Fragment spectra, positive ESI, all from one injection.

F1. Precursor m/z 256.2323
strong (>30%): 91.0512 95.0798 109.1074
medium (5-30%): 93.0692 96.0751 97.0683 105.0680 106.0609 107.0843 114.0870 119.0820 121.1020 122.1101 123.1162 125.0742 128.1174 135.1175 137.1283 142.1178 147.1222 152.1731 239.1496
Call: No formula scored well. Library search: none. RT 671 s.

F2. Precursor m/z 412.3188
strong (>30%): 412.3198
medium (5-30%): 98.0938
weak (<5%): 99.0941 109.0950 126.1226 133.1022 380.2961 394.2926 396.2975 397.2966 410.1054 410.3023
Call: The ion is C27H42NO2+. RT 670 s.

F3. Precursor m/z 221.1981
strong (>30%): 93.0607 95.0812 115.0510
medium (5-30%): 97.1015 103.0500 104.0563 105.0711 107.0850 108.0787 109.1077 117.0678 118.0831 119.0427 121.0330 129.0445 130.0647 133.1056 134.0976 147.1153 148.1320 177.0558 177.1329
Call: By mass alone: 148.1320 C7H18NO2+, 97.1015 C7H13+. No formula scored well. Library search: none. RT 672 s.

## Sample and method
Organism or sample type: Bacteria (unidentified marine isolate)
Mass spectrometer: micrOTOF-Q II
Insecticidal activity class: C
Medium: A1 liquid medium
Material: bacterial culture extract
Extract: ethyl acetate
Method: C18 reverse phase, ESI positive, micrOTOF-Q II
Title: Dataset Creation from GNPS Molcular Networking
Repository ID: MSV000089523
